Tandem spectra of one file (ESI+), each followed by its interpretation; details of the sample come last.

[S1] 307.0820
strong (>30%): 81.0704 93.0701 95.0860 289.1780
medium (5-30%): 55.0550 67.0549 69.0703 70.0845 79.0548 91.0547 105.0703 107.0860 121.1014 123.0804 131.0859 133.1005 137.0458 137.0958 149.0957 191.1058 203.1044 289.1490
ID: Tentative composition C16H11N4O3+. This spectrum alone may not be enough to confirm it. Observed at 300 s.

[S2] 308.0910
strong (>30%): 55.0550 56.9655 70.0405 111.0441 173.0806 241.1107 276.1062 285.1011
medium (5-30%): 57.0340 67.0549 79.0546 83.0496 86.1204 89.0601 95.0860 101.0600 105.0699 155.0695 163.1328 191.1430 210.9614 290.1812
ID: Low-mass fragments fit 105.0699 C8H9+, 95.0860 C7H11+, 89.0601 C4H9O2+, 79.0546 C6H7+, 67.0549 C5H7+, 57.0340 C3H5O+, 55.0550 C4H7+. Formula: undetermined. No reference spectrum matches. Observed at 300 s.

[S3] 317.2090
strong (>30%): 85.0289 [C4H5O2+] 86.0322 91.0547 [C7H7+]
medium (5-30%): 58.0659 60.0816 81.0703 [C6H9+] 137.0460 226.2165 258.1780 299.2004 [C20H27O2+ (loss of H2O)] 317.2108 [C20H29O3+ (precursor)]
weak (<5%): 69.0705 [C5H9+] 79.0549 [C6H7+] 117.0702 [C9H9+]
ID: Likely formula C20H28O3 ([M+H]+, ion C20H29O3+). Observed at 300 s.

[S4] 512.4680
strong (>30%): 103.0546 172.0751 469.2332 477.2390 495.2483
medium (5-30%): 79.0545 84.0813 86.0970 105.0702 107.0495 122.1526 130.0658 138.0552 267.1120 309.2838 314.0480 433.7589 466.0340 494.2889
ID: Low-mass fragments fit 130.0658 C9H8N+, 105.0702 C8H9+, 103.0546 C8H7+, 86.0970 C5H12N+, 84.0813 C5H10N+, 79.0545 C6H7+. Formula: undetermined. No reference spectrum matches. Observed at 301 s.

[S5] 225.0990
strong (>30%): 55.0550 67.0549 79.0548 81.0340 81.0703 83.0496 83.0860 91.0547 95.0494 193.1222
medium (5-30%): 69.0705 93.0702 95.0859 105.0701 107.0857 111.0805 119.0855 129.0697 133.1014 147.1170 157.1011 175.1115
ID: Low-mass fragments fit 133.1014 C10H13+, 107.0857 C8H11+, 105.0701 C8H9+, 95.0859 C7H11+, 93.0702 C7H9+, 91.0547 C7H7+, 83.0860 C6H11+, 81.0703 C6H9+, 79.0548 C6H7+, 69.0705 C5H9+, 67.0549 C5H7+, 55.0550 C4H7+. Formula: undetermined. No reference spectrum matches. Observed at 301 s.

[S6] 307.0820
strong (>30%): 81.0703 [C6H9+] 91.0544 [C7H7+] 93.0701 [C7H9+] 289.1780
medium (5-30%): 55.0187 [C3H3O+] 55.0548 [C4H7+] 67.0550 [C5H7+] 69.0703 [C5H9+] 81.0342 [C5H5O+] 95.0493 [C6H7O+] 105.0703 [C8H9+] 107.0486 [C7H7O+] 109.1016 119.0857 [C9H11+] 131.0855 [C10H11+] 165.9738 173.0959 [C12H13O+] 191.1050 206.1552 207.1563 271.1674 304.1324
ID: Tentative composition C15H15O7+. This spectrum alone may not be enough to confirm it. Observed at 301 s.

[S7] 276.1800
strong (>30%): 70.0477 91.0545 [C7H7+] 105.0703 [C8H9+] 119.0858 [C9H11+] 245.1379 [C12H21O5+ (loss of CH5N)]
medium (5-30%): 54.9026 55.0550 [C4H7+] 56.9655 60.0453 60.0701 67.0547 [C5H7+] 69.0706 [C5H9+] 70.0442 79.0547 [C6H7+] 80.0900 81.0704 [C6H9+] 121.1014 [C9H13+] 145.1009 [C11H13+] 163.1120 [C11H15O+]
ID: Likely formula C13H22O5 ([M+NH4]+, ion C13H26NO5+). This scan alone may not settle the call. Observed at 302 s.

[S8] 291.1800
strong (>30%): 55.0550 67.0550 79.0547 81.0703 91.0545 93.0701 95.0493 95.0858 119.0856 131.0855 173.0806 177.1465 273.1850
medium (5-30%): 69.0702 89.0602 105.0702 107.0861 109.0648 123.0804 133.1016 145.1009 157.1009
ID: Low-mass fragments fit 133.1016 C10H13+, 119.0856 C9H11+, 107.0861 C8H11+, 105.0702 C8H9+, 95.0858 C7H11+, 93.0701 C7H9+, 91.0545 C7H7+, 89.0602 C4H9O2+, 81.0703 C6H9+, 79.0547 C6H7+, 69.0702 C5H9+, 67.0550 C5H7+, 55.0550 C4H7+. Formula: undetermined. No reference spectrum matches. Observed at 302 s.

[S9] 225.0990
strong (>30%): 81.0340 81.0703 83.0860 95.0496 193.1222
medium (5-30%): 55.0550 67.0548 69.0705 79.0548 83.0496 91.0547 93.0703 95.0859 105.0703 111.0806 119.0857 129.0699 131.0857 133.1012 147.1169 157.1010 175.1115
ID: Low-mass fragments fit 131.0857 C10H11+, 119.0857 C9H11+, 105.0703 C8H9+, 95.0859 C7H11+, 93.0703 C7H9+, 91.0547 C7H7+, 83.0860 C6H11+, 81.0703 C6H9+, 79.0548 C6H7+, 69.0705 C5H9+, 67.0548 C5H7+, 55.0550 C4H7+. Formula: undetermined. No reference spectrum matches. Observed at 302 s.

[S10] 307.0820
strong (>30%): 70.0866 79.0546 [C6H7+] 81.0703 [C6H9+] 91.0545 [C7H7+] 93.0704 [C7H9+] 95.0492 [C6H7O+] 95.0857 [C7H11+] 105.0702 [C8H9+] 206.1539 289.1794
medium (5-30%): 55.0550 [C4H7+] 56.9655 57.0706 [C4H9+] 67.0550 [C5H7+] 69.0704 [C5H9+] 81.0340 [C5H5O+] 83.0857 119.0861 [C9H11+] 121.1016 135.0805 [C9H11O+] 151.1116 207.1578
ID: Tentative composition C15H15O7+. Observed at 303 s.

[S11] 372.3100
strong (>30%): 355.2629
medium (5-30%): 67.0549 [C5H7+] 79.0548 [C6H7+] 81.0704 [C6H9+] 93.0703 [C7H9+] 95.0859 [C7H11+] 105.0702 [C8H9+] 107.0857 [C8H11+] 119.0856 [C9H11+] 131.0855 [C10H11+] 133.1013 [C10H13+] 145.1010 [C11H13+] 147.1167 [C11H15+] 157.1012 [C12H13+] 159.1168 [C12H15+] 171.1168 [C13H15+] 185.1321 [C14H17+] 199.1483 [C15H19+] 213.1633 239.1791 245.1534 337.2518
ID: Composition C21H42NO4+; not identified further. This scan alone may not settle the call. Observed at 303 s.
Candidates for C21H38O4 [M+NH4]+, with the chance of each: Rioprostil, CCCCC(C)(O)CC=CC1C(O)CC(=O)C1CCCCCCCO, p=0.10; not listed, p=0.90

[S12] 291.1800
strong (>30%): 55.0550 [C4H7+] 67.0550 [C5H7+] 79.0548 [C6H7+] 81.0705 [C6H9+] 91.0546 [C7H7+] 93.0703 [C7H9+] 95.0858 [C7H11+] 105.0701 [C8H9+] 107.0858 [C8H11+] 109.0650 [C7H9O+] 117.0702 [C9H9+] 119.0860 [C9H11+] 131.0857 [C10H11+] 145.1006 [C11H13+] 273.1848
medium (5-30%): 89.0602 [C4H9O2+] 129.0701 [C10H9+] 133.0643 [C9H9O+] 149.0964 [C10H13O+] 161.0961 [C11H13O+] 163.1326 [C8H19O3+] 173.1323 [C13H17+]
ID: Tentative composition C14H27O6+. Observed at 303 s.

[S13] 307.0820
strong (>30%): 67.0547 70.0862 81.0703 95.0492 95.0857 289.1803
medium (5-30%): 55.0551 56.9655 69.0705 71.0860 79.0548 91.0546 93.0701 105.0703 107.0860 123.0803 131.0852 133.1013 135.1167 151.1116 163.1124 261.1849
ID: Tentative composition C16H11N4O3+. This spectrum alone may not be enough to confirm it. Observed at 304 s.

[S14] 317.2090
strong (>30%): 91.0547 [C7H7+] 299.2008 [C20H27O2+ (loss of H2O)] 317.2108 [C20H29O3+ (precursor)]
medium (5-30%): 55.0550 [C4H7+] 58.0659 67.0548 [C5H7+] 69.0704 [C5H9+] 71.0862 [C5H11+] 79.0547 [C6H7+] 81.0704 [C6H9+] 95.0859 [C7H11+] 105.0700 [C8H9+] 117.0698 [C9H9+] 129.0698 [C10H9+] 137.0457 141.0693 [C11H9+] 143.0854 [C11H11+] 145.1009 [C11H13+] 185.0965 [C13H13O+] 203.1060 [C13H15O2+] 226.2170 294.1357
ID: Likely formula C20H28O3 ([M+H]+, ion C20H29O3+). Observed at 304 s.

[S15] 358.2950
strong (>30%): 72.0813 81.0705 [C6H9+] 118.0864 340.2114
medium (5-30%): 55.0550 [C4H7+] 67.0548 [C5H7+] 79.0547 [C6H7+] 91.0545 [C7H7+] 93.0701 [C7H9+] 95.0494 [C6H7O+] 95.0857 [C7H11+] 105.0702 [C8H9+] 107.0495 [C7H7O+] 107.0859 [C8H11+] 109.1013 [C8H13+] 119.0855 [C9H11+] 121.1013 [C9H13+] 135.1168 [C10H15+] 145.1011 [C11H13+] 163.1116 [C11H15O+] 173.0956 [C12H13O+] 227.1272
ID: Tentative composition C20H40NO4+. This scan alone may not settle the call. Observed at 304 s.

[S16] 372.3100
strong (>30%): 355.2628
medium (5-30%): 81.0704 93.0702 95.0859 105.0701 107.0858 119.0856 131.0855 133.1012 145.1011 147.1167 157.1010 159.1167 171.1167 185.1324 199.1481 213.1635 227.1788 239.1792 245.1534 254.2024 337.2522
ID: Composition C21H42NO4+; not identified further. This scan alone may not settle the call. Much of the strong signal is not assigned to this ion. Observed at 304 s.

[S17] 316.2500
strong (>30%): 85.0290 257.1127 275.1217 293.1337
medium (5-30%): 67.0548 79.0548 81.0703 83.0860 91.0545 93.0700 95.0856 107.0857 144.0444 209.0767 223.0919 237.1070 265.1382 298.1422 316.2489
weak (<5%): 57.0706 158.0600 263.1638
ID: Composition C17H34NO4+; not identified further. This scan alone may not settle the call. Much of the strong signal is not assigned to this ion. Observed at 305 s.

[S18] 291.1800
strong (>30%): 55.0549 [C4H7+] 56.9655 67.0548 [C5H7+] 69.0703 [C5H9+] 79.0547 [C6H7+] 81.0704 [C6H9+] 91.0546 [C7H7+] 93.0703 [C7H9+] 95.0494 [C6H7O+] 95.0859 [C7H11+] 105.0703 [C8H9+] 107.0857 [C8H11+] 109.0650 [C7H9O+] 121.0650 [C8H9O+] 135.0801 [C9H11O+] 157.1013 [C12H13+] 269.1054 273.1846
medium (5-30%): 129.0697 [C10H9+] 131.0855 [C10H11+] 149.0965 [C10H13O+] 171.1159 [C13H15+]
ID: Likely formula C14H26O6 ([M+H]+, ion C14H27O6+). This scan alone may not settle the call. Observed at 305 s.
Candidates for C14H26O6 [M+H]+, with the chance of each: 6-[2-(2-butoxyethoxy)ethoxy]-6-oxohexanoic acid, CCCCOCCOCCOC(=O)CCCCC(=O)O, p=0.42; not listed, p=0.58

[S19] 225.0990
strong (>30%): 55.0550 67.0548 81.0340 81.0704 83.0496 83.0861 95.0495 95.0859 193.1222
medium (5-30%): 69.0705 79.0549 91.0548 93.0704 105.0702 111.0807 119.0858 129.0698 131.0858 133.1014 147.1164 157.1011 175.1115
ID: Low-mass fragments fit 133.1014 C10H13+, 131.0858 C10H11+, 119.0858 C9H11+, 105.0702 C8H9+, 95.0859 C7H11+, 93.0704 C7H9+, 91.0548 C7H7+, 83.0861 C6H11+, 81.0704 C6H9+, 79.0549 C6H7+, 69.0705 C5H9+, 67.0548 C5H7+, 55.0550 C4H7+. Formula: undetermined. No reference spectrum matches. Observed at 305 s.

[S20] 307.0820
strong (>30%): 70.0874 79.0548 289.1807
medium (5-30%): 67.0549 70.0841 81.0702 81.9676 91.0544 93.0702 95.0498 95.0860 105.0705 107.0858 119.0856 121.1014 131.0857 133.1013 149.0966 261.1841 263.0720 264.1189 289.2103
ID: Low-mass fragments fit 133.1013 C10H13+, 131.0857 C10H11+, 121.1014 C9H13+, 107.0858 C8H11+, 105.0705 C8H9+, 95.0860 C7H11+, 93.0702 C7H9+, 91.0544 C7H7+, 81.0702 C6H9+, 79.0548 C6H7+, 67.0549 C5H7+. Formula: undetermined. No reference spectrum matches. Observed at 305 s.

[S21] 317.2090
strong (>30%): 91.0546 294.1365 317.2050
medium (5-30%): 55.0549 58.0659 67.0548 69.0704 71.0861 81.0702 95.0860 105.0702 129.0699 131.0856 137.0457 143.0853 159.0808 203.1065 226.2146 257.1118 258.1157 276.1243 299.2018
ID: Low-mass fragments fit 105.0702 C8H9+, 95.0860 C7H11+, 91.0546 C7H7+, 81.0702 C6H9+, 71.0861 C5H11+, 69.0704 C5H9+, 67.0548 C5H7+, 58.0659 C3H8N+, 55.0549 C4H7+. Formula: undetermined. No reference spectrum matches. Observed at 306 s.

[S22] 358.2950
strong (>30%): 67.0549 [C5H7+] 69.0705 [C5H9+] 72.0813 79.0547 [C6H7+] 81.0703 [C6H9+] 91.0547 [C7H7+] 93.0703 [C7H9+] 95.0858 [C7H11+] 105.0702 [C8H9+] 109.1014 [C8H13+] 305.1751 323.1844 340.2109
medium (5-30%): 55.0550 [C4H7+] 107.0494 [C7H7O+] 107.0854 [C8H11+] 118.0865 119.0856 [C9H11+] 135.1172 [C10H15+] 145.1011 [C11H13+] 161.0963 [C11H13O+] 163.1103
ID: Tentative composition C20H40NO4+. This scan alone may not settle the call. Observed at 306 s.

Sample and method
Organism: Papio
Mass spectrometer: Q Exactive
Preparation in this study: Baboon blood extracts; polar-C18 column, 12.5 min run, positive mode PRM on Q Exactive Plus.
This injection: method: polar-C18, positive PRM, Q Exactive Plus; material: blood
Study: Massive UTEP BB Pos PRM 04192019
Repository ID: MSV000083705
